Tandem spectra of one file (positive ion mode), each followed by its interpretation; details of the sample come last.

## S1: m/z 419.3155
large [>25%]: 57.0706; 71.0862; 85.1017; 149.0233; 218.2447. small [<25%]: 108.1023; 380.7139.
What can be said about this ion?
Likely formula C26H42O4 ([M+H]+, ion C26H43O4+). Likely class: Benzene and substituted derivatives. (p = 0.96). Retention 4 s.
Chance of each structure for C26H42O4 [M+H]+: Diisononyl phthalate, CC(C)CCCCCCOC(=O)c1ccccc1C(=O)OCCCCCCC(C)C: 0.30; Bis(3,5,5-trimethylhexyl) phthalate, CC(CCOC(=O)c1ccccc1C(=O)OCCC(C)CC(C)(C)C)CC(C)(C)C: 0.05; bis(2,4-dimethylheptyl) benzene-1,2-dicarboxylate, CCCC(C)CC(C)COC(=O)c1ccccc1C(=O)OCC(C)CC(C)CCC: 0.03; something else: 0.62
Annotated peaks: 57.0706: C4H9+; 71.0862: C5H11+; 85.1017: C6H13+; 149.0233: C8H5O3+

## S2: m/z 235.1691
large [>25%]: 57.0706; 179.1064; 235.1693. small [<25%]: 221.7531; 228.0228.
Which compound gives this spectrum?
Likely formula C15H22O2 ([M+H]+, ion C15H23O2+). (p = 0.89). Retention 5 s.
Chance of each structure for C15H22O2 [M+H]+: 3,5-Ditert-butyl-4-hydroxybenzaldehyde, CC(C)(C)c1cc(C=O)cc(C(C)(C)C)c1O: 0.38; 3,5-Di-tert-butylsalicylaldehyde, CC(C)(C)c1cc(C=O)c(O)c(C(C)(C)C)c1: 0.04; something else: 0.58
Annotated peaks: 57.0706: C4H9+; 179.1064: C11H15O2+ loss of C4H8; 235.1693: C15H23O2+ (precursor)

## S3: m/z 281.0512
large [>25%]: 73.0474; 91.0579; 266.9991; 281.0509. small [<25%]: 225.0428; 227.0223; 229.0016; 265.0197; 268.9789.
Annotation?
Reads as siloxane background ion. (p = 0.95). Retention 8 s.

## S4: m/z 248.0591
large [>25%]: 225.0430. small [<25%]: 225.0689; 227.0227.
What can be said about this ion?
Reads as siloxane background ion. (p = 0.95). Retention 10 s.

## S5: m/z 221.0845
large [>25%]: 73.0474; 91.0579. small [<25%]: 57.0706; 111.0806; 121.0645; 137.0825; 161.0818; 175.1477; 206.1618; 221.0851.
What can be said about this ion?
Reads as metal adduct ion. (p = 0.97). Retention 10 s.

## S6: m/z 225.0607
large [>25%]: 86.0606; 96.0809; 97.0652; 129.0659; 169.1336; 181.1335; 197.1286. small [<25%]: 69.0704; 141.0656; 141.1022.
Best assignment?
By mass alone: 129.0659 C5H9N2O2+, 86.0606 C4H8NO+. Retention 13 s.

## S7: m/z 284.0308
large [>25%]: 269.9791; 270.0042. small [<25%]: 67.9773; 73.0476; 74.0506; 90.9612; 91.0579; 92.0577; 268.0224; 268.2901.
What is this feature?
Reads as inorganic or metal-containing ion. This scan alone may not settle the call. (p = 0.77). Retention 15 s.

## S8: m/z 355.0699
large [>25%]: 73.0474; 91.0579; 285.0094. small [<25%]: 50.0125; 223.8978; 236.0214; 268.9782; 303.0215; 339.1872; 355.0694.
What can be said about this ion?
Reads as siloxane background ion. (p = 0.95). Retention 20 s.

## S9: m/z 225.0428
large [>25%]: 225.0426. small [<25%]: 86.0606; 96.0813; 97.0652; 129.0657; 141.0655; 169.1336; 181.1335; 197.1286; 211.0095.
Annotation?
By mass alone: 97.0652 C6H9O+, 86.0606 C4H8NO+. Retention 24 s.

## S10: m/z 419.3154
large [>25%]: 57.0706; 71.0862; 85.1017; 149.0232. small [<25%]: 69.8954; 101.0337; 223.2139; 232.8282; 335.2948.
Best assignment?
Likely formula C26H42O4 ([M+H]+, ion C26H43O4+). Likely class: Benzene and substituted derivatives. (p = 0.97). Retention 24 s.
Chance of each structure for C26H42O4 [M+H]+: Diisononyl phthalate, CC(C)CCCCCCOC(=O)c1ccccc1C(=O)OCCCCCCC(C)C: 0.30; Bis(3,5,5-trimethylhexyl) phthalate, CC(CCOC(=O)c1ccccc1C(=O)OCCC(C)CC(C)(C)C)CC(C)(C)C: 0.05; bis(2,4-dimethylheptyl) benzene-1,2-dicarboxylate, CCCC(C)CC(C)COC(=O)c1ccccc1C(=O)OCC(C)CC(C)CCC: 0.03; something else: 0.62
Annotated peaks: 57.0706: C4H9+; 71.0862: C5H11+; 85.1017: C6H13+; 149.0232: C8H5O3+; 335.2948: C22H39O2+ loss of C4H4O2

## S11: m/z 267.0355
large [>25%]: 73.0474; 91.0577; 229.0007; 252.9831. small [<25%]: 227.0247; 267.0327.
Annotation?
Probably not a sample metabolite as such: iron adduct ion, FeC8H19O4S+. This scan alone may not settle the call. (p = 0.79). Retention 25 s.

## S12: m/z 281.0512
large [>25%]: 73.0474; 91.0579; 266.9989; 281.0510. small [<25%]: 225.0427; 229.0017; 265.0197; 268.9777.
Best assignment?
Reads as siloxane background ion. (p = 0.95). Retention 28 s.

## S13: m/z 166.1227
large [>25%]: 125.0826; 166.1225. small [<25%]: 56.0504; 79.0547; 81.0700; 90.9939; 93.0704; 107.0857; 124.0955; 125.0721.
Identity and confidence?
The ion is C10H16NO+. Retention 30 s.

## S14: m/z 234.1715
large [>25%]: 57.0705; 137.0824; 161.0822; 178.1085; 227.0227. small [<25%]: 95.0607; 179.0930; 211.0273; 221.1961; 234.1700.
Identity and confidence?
Likely formula C12H19N5 ([M+H]+, ion C12H20N5+). (p = 0.75). Retention 31 s.
Annotated peaks: 57.0705: C4H9+; 95.0607: C5H7N2+; 137.0824: C6H9N4+ loss of C6H11N; 161.0822: C8H9N4+ loss of C4H11N; 178.1085: C8H12N5+ loss of C4H8; 234.1700: C12H20N5+ (precursor)

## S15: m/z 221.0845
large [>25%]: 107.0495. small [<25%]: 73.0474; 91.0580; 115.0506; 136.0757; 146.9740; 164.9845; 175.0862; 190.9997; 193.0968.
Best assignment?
Reads as metal adduct ion. This scan alone may not settle the call. (p = 0.95). Retention 31 s.

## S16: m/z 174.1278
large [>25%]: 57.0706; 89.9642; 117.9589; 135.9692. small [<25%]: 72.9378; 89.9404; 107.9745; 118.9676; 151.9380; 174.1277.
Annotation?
Ion formula probably C12H16N+. Some main peaks are unassigned, so the spectrum may be mixed. Retention 31 s.

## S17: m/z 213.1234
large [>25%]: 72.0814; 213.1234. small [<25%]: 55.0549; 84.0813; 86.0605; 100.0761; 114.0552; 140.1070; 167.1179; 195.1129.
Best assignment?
Likely formula C10H16N2O3 ([M+H]+, ion C10H17N2O3+). Likely class: Carboxylic acids and derivatives. (p = 0.76). Retention 32 s.
Chance of each structure for C10H16N2O3 [M+H]+: CC(C)C1NC(=O)C2C(O)CCN2C1=O: 0.18; staphyloamide B, CC(C)C1NC(=O)C2(O)CCCN2C1=O: 0.11; CC(C)C1NC(=O)C2CC(O)CN2C1=O: 0.10; something else: 0.61
Annotated peaks: 55.0549: C4H7+; 72.0814: C4H10N+; 86.0605: C4H8NO+; 100.0761: C5H10NO+; 114.0552: C5H8NO2+ loss of C5H9NO; 140.1070: C8H14NO+ loss of C2H3NO2; 167.1179: C9H15N2O+ loss of CH2O2; 213.1234: C10H17N2O3+ (precursor)

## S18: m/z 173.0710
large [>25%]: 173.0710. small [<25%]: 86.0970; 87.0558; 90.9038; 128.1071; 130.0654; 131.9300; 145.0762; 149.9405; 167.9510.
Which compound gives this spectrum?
Mass differences fit CO to 145.0762, HNCO to 130.0654. By mass alone: 145.0762 C9H9N2+, 130.0654 C9H8N+. Commonly read as 130.0654 (indole methylene), though other structures fit. Retention 32 s.

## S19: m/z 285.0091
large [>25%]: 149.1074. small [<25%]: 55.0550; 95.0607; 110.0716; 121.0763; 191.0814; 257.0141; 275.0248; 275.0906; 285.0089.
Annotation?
Reads as inorganic or metal-containing ion. This scan alone may not settle the call. (p = 0.52). Retention 33 s.

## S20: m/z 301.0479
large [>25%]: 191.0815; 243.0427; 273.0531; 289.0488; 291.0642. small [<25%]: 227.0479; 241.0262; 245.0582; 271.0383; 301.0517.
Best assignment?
Probably not a sample metabolite as such: iron adduct ion, FeC10H17N2O5+. (p = 0.87). Retention 35 s.

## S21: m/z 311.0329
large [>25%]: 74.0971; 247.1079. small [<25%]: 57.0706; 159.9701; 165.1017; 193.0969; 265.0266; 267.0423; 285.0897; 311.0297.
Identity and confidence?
Mass differences fit CO2 to 267.0423, CH2O2 to 265.0266. Retention 36 s.

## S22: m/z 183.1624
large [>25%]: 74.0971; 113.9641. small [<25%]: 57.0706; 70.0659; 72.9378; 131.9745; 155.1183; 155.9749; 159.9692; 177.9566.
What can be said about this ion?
No annotation. Retention 37 s.

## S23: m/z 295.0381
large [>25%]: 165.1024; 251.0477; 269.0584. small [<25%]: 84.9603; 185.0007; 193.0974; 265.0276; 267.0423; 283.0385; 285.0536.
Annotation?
Probably not a sample metabolite as such: iron adduct ion, FeC11H15N2O4+. This scan alone may not settle the call. (p = 0.76). Retention 38 s.

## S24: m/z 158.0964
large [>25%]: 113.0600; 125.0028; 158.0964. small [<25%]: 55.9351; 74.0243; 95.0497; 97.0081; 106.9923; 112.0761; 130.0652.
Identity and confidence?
Mass differences fit C2H4 to 130.0652. By mass alone: 130.0652 C9H8N+. Commonly read as 130.0652 (indole methylene), though other structures fit. Retention 38 s.

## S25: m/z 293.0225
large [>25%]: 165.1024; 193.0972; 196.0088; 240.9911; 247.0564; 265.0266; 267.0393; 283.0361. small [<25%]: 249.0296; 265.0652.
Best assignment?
Probably not a sample metabolite as such: calcium adduct ion, CaC8H14N2O5Cl+. (p = 0.57). Retention 39 s.

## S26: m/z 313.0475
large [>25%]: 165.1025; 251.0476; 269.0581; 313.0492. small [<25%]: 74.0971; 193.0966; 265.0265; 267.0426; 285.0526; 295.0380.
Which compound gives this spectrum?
Mass differences fit H2O to 295.0380, CO2 to 269.0581, CH2O2 to 267.0426. Retention 46 s.

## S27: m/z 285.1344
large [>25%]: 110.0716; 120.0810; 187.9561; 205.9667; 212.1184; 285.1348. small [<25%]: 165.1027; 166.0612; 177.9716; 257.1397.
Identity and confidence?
Tentatively CYCLO(-HIS-PHE), O=C1NC(Cc2cnc[nH]2)C(=O)NC1Cc1ccccc1 or a related isomer (C15H16N4O2, [M+H]+). Likely class: Carboxylic acids and derivatives. (p = 0.67). Retention 48 s.
Chance of each structure: CYCLO(-HIS-PHE), O=C1NC(Cc2cnc[nH]2)C(=O)NC1Cc1ccccc1 as [M+H]+: 0.67; Phe-his, NC(Cc1ccccc1)C(=O)NC(Cc1cnc[nH]1)C(=O)O as [M+H-H2O]+: 0.09; something else: 0.24
Annotated peaks: 110.0716: C5H8N3+; 120.0810: C8H10N+; 165.1027: C9H13N2O+; 166.0612: C7H8N3O2+; 212.1184: C13H14N3+ loss of C2H3NO2; 257.1397: C14H17N4O+ loss of CO; 285.1348: C15H17N4O2+ (precursor)

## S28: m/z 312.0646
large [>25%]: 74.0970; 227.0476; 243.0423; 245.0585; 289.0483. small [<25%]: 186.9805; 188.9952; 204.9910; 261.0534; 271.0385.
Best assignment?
By mass alone: 74.0970 C4H12N+. Retention 50 s.

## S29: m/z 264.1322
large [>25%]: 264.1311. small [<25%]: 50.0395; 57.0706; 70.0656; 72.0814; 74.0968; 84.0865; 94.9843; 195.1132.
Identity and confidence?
Tentatively CC(C)CC1NC(=O)C(CCC(N)=O)NC1=O or a related isomer (C11H19N3O3, [M+Na]+). Likely class: Carboxylic acids and derivatives. Another ion of the same compound would help confirm this. (p = 0.58). Retention 51 s.
Annotated peaks: 57.0706: C4H9+; 70.0656: C4H8N+; 72.0814: C4H10N+; 74.0968: C4H12N+; 195.1132: C10H15N2O2+ loss of CH4NNaO; 264.1311: C11H19N3NaO3+ (precursor)

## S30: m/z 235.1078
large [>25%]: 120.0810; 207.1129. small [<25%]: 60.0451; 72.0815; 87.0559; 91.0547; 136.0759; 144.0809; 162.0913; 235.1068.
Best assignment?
Tentatively CYCLO(-PHE-SER), O=C1NC(Cc2ccccc2)C(=O)NC1CO or a related isomer (C12H14N2O3, [M+H]+). Likely class: Carboxylic acids and derivatives. (p = 0.62). Retention 54 s.
Chance of each structure: CYCLO(-PHE-SER), O=C1NC(Cc2ccccc2)C(=O)NC1CO as [M+H]+: 0.62; Ser-phe, NC(CO)C(=O)NC(Cc1ccccc1)C(=O)O as [M+H-H2O]+: 0.06; something else: 0.32
Annotated peaks: 60.0451: C2H6NO+; 72.0815: C4H10N+; 87.0559: C3H7N2O+; 91.0547: C7H7+; 120.0810: C8H10N+; 136.0759: C8H10NO+ loss of C4H5NO2; 144.0809: C10H10N+ loss of C2H5NO3; 162.0913: C10H12NO+ loss of C2H3NO2; 207.1129: C11H15N2O2+ loss of CO; 235.1068: C12H15N2O3+ (precursor)

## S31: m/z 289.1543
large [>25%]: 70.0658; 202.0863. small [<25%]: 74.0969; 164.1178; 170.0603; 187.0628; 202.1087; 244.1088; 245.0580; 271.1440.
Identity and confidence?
Candidate ion formulas, none certain: C16H21N2O3+ (51% of fragment height). The first would be C16H20N2O3 as [M+H]+. If C16H21N2O3+: fragment formulas: 271.1440 C16H19N2O2+, 202.0863 C12H12NO2+, 170.0603 C11H8NO+, 74.0969 C4H12N+, 70.0658 C4H8N+. Retention 55 s.

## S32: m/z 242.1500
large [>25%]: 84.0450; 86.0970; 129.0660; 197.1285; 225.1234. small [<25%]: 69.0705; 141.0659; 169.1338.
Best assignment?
Tentatively CC(C)CC1NC(=O)C(CCC(N)=O)NC1=O or a related isomer (C11H19N3O3, [M+H]+). Likely class: Carboxylic acids and derivatives. (p = 0.64). Retention 55 s.
Chance of each structure for C11H19N3O3 [M+H]+: CC(C)CC1NC(=O)C(CCC(N)=O)NC1=O: 0.64; 3-(5-butan-2-yl-3,6-dioxopiperazin-2-yl)propanamide, CCC(C)C1NC(=O)C(CCC(N)=O)NC1=O (in silico): 0.03; something else: 0.33
Annotated peaks: 69.0705: C5H9+; 84.0450: C4H6NO+; 86.0970: C5H12N+; 129.0660: C5H9N2O2+; 169.1338: C9H17N2O+ loss of C2H3NO2; 197.1285: C10H17N2O2+ loss of CH3NO; 225.1234: C11H17N2O3+ loss of NH3

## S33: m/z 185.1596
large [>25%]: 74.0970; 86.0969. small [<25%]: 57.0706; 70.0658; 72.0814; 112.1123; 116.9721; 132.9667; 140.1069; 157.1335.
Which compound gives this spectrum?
Unknown. Retention 56 s.

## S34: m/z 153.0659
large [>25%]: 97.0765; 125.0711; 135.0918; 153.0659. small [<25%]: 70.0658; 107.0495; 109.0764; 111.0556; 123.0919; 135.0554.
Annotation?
The ion is C7H9N2O2+. (p = 0.96). Retention 57 s.
Annotated peaks: 70.0658: C4H8N+ loss of C3HNO2; 97.0765: C5H9N2+ loss of C2O2; 109.0764: C6H9N2+ loss of CO2; 111.0556: C5H7N2O+ loss of C2H2O; 125.0711: C6H9N2O+ loss of CO; 135.0554: C7H7N2O+ loss of H2O; 153.0659: C7H9N2O2+ (precursor)

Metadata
Source: Bacillus subtilis
This injection: treatment: untreated control
Title: ChemProp2-Xenobiotic Metabolism
Tags: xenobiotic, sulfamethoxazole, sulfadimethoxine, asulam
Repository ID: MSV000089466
